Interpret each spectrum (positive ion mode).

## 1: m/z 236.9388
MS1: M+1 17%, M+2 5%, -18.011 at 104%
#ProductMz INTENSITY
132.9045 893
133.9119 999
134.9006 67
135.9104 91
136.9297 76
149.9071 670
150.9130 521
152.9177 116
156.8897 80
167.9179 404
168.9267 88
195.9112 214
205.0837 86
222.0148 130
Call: Likely inorganic or metal-containing ion. Confidence 0.80. It comes off at 837 s. Energy setting: 15.

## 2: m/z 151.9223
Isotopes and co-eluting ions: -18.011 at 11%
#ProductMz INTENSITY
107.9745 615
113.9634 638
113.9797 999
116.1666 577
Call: Likely inorganic or metal-containing ion. A better scan would help confirm this. Confidence 0.78. It comes off at 842 s. Energy setting: 15.

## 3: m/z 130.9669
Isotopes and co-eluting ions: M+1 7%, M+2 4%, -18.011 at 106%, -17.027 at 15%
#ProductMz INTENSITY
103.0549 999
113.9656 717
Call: Likely inorganic or metal-containing ion. A better scan would help confirm this. Confidence 0.77. It comes off at 843 s. Energy setting: 15.

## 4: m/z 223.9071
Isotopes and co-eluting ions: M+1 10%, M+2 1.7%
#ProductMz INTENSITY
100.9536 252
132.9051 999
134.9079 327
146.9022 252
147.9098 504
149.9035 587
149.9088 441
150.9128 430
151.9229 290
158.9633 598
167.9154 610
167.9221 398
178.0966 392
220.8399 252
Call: Likely inorganic or metal-containing ion. A better scan would help confirm this. Confidence 0.78. It comes off at 846 s. Energy setting: 15.

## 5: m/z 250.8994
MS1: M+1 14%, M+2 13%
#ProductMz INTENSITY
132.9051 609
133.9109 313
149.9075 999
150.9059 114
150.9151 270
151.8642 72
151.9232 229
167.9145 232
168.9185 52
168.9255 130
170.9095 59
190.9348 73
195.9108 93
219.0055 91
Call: Likely inorganic or metal-containing ion. Confidence 0.80. It comes off at 850 s. Energy setting: 15.

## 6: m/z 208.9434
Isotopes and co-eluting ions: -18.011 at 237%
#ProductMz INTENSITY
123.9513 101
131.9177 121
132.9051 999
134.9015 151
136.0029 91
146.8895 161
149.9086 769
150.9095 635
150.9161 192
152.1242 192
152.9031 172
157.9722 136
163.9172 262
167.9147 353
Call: Likely inorganic or metal-containing ion. Confidence 0.80. It comes off at 854 s. Energy setting: 15.

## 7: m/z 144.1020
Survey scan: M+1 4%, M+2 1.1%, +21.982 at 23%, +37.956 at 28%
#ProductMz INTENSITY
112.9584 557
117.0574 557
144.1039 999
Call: Ion formula C7H14NO2+; adduct and structure open. A better scan would help confirm this. It comes off at 856 s. Energy setting: 15.

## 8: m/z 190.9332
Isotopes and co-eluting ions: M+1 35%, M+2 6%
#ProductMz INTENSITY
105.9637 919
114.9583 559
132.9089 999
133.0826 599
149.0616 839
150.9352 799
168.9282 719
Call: Likely inorganic or metal-containing ion. A better scan would help confirm this. Confidence 0.78. It comes off at 869 s. Energy setting: 15.

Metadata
Acquired on: Waters SYNAPT G2-S
